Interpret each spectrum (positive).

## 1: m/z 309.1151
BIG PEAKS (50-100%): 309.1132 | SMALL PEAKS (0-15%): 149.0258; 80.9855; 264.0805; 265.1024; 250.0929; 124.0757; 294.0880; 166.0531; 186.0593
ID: Best ion formula, uncertain: C19H17O4+. This scan alone may not settle the call. It comes off at 4.1 min.

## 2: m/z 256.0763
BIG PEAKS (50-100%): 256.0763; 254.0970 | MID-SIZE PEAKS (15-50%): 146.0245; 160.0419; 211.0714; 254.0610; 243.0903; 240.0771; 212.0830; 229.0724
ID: Not annotated. It comes off at 3.6 min.

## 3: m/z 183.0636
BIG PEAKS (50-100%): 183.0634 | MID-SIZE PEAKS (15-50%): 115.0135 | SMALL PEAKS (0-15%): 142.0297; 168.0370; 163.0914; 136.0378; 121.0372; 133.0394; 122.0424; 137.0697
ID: No confident match or formula. It comes off at 2.8 min.

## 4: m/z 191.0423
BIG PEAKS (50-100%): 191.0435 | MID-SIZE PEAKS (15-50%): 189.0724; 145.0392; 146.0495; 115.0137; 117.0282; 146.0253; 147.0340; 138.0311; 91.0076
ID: Not annotated. It comes off at 3.8 min.

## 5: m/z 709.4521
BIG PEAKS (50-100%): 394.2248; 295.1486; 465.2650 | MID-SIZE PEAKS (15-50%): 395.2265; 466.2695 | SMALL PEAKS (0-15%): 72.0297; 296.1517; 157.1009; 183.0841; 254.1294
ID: Small ions: 157.1009 C12H13+. It comes off at 4.7 min.

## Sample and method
Organism or sample type: Pseudomonas fluorescens
Acquired on: impact HD
Study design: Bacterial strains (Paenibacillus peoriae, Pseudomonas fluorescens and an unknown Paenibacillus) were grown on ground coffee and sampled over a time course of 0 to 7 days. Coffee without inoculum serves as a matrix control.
Preparation in this study: Extraction with 50% methanol-water; UPLC with Kinetex 1.7 um C18 column (50x2.1 mm); Bruker Maxis Impact Q-TOF, ESI positive mode, MS/MS.
Material: ground coffee culture extract
Extract: 50% methanol in water
Time: day 4
Data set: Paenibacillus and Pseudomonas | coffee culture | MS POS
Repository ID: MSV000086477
